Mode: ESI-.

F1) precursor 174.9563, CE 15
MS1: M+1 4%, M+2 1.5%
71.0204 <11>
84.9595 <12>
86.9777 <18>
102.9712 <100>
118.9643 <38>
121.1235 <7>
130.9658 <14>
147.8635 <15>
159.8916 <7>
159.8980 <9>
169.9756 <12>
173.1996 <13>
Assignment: Reads as inorganic or metal-containing ion. This scan alone may not settle the call. Retention 807 s.

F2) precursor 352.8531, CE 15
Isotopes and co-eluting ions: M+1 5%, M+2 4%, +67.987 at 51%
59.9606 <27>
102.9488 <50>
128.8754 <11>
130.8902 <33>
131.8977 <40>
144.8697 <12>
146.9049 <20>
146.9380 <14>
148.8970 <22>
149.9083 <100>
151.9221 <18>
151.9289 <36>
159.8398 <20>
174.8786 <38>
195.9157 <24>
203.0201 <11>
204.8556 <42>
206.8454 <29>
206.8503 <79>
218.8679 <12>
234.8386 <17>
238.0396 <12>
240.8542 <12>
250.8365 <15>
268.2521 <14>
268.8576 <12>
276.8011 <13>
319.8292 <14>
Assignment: Reads as inorganic or metal-containing ion. This scan alone may not settle the call. Retention 822 s.

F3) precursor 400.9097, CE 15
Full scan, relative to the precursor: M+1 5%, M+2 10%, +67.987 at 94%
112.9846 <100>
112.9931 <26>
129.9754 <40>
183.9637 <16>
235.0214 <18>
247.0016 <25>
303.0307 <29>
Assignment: Probably not a sample metabolite as such: salt cluster ion, C6H6O12Na4K-. This scan alone may not settle the call. Retention 765 s.

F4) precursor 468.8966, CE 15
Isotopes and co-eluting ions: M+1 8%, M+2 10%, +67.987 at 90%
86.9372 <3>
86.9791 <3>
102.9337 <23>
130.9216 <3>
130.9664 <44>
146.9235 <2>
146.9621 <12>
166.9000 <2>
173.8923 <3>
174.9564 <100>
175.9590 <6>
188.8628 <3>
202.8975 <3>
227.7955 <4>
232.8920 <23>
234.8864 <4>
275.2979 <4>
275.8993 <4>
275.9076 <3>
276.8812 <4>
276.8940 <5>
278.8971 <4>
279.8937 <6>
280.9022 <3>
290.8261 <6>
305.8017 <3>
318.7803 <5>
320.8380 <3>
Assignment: Reads as inorganic or metal-containing ion. This scan alone may not settle the call. Retention 805 s.

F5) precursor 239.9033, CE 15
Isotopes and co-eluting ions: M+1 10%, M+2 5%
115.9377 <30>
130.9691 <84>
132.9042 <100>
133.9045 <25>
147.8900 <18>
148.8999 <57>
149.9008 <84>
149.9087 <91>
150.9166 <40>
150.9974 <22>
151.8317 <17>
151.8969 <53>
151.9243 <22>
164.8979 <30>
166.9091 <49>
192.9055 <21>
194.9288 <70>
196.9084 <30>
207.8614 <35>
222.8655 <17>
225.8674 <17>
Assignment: Reads as inorganic or metal-containing ion. This scan alone may not settle the call. Retention 828 s.

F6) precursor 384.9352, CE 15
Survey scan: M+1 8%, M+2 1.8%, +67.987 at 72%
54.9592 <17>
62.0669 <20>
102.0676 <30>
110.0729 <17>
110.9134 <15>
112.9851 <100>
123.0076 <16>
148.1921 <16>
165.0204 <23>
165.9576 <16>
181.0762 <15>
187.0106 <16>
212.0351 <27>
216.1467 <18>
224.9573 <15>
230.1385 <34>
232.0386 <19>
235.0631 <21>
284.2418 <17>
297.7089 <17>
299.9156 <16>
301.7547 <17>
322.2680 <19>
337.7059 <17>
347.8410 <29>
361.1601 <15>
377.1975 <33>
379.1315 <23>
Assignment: Reads as inorganic or metal-containing ion. This scan alone may not settle the call. Retention 803 s.

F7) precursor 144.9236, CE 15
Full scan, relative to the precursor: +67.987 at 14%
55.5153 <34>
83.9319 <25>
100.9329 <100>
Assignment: Reads as inorganic or metal-containing ion. This scan alone may not settle the call. Retention 749 s.

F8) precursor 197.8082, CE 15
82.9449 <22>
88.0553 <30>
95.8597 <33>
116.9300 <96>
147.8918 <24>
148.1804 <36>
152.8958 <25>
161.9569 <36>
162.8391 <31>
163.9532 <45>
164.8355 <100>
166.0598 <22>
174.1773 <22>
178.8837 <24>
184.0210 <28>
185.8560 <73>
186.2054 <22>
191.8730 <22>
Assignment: Reads as inorganic or metal-containing ion. This scan alone may not settle the call. Retention 815 s.

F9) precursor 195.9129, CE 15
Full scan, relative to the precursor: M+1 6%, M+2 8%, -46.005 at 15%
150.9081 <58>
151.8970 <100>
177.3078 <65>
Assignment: Reads as inorganic or metal-containing ion. This scan alone may not settle the call. Retention 848 s.

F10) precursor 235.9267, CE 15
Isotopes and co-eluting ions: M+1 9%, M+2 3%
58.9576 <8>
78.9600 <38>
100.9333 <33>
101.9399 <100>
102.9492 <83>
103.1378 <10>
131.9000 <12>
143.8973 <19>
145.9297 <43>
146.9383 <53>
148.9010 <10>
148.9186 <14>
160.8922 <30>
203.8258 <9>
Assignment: Reads as inorganic or metal-containing ion. Retention 829 s.

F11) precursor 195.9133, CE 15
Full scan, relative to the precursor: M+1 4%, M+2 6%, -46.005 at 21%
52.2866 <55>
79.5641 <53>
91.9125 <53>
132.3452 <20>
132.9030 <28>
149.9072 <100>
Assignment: The ion is C5HCl3NO-. This scan alone may not settle the call. Some main peaks are unassigned, so the spectrum may be mixed. Retention 840 s.

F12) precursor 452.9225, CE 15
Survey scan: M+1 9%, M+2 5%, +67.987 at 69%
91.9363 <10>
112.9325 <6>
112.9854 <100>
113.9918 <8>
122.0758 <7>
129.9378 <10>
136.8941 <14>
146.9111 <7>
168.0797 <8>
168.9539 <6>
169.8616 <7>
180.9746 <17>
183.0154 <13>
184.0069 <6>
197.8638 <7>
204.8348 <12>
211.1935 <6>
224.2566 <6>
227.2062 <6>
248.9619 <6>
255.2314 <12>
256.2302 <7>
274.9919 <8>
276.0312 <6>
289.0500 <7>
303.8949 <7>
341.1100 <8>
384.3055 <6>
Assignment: Reads as inorganic or metal-containing ion. This scan alone may not settle the call. Retention 804 s.

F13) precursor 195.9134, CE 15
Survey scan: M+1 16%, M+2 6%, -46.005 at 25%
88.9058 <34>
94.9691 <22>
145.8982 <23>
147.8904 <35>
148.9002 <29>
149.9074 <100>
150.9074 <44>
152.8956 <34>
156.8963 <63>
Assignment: The ion is C5HCl3NO-. This scan alone may not settle the call. Some main peaks are unassigned, so the spectrum may be mixed. Retention 832 s.

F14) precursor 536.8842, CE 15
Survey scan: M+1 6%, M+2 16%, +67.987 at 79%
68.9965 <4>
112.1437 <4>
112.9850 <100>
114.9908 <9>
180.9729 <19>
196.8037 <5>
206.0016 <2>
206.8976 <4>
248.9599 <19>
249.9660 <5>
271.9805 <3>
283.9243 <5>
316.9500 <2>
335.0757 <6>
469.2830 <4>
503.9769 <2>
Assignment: Reads as inorganic or metal-containing ion. Retention 797 s.

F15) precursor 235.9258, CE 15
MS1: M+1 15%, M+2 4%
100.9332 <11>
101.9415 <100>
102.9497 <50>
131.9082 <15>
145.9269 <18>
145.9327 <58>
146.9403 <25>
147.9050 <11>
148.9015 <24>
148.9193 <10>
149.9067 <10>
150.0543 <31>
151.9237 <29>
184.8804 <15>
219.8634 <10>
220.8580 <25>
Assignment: Reads as inorganic or metal-containing ion. This scan alone may not settle the call. Retention 852 s.

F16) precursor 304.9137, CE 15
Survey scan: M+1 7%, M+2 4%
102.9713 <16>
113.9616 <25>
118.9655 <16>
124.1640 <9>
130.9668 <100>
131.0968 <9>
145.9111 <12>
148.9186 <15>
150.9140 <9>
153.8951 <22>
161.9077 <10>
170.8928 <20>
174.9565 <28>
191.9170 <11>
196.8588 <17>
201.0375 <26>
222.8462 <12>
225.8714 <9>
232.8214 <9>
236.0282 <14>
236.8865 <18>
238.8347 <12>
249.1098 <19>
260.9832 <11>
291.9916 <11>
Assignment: Reads as inorganic or metal-containing ion. This scan alone may not settle the call. Retention 808 s.

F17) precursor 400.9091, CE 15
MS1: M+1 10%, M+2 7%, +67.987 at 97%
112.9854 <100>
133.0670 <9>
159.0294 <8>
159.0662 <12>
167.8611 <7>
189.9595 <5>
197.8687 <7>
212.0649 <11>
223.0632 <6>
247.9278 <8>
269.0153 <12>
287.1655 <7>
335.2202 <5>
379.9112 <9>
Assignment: Reads as inorganic or metal-containing ion. This scan alone may not settle the call. Retention 802 s.

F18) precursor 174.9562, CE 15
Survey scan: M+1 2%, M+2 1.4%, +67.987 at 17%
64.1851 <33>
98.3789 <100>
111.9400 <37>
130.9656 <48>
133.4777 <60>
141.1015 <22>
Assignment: Reads as inorganic or metal-containing ion. This scan alone may not settle the call. Retention 839 s.

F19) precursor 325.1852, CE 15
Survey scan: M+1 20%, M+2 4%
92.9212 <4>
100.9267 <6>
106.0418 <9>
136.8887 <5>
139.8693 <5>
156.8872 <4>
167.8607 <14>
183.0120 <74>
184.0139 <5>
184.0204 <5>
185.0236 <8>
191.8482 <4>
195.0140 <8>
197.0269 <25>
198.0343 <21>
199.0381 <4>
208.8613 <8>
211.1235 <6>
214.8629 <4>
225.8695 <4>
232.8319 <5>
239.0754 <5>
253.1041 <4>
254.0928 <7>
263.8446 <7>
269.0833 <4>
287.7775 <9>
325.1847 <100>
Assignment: C18H29O3S-; most likely C18H30O3S as [M-H]-. No structure assigned. Retention 812 s.
Peak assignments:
  183.0120 C8H7O3S-
  197.0269 C9H9O3S-
  239.0754 C12H15O3S- (C6H14 lost)
  325.1847 precursor

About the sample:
Mass spectrometer: Waters SYNAPT G2-S
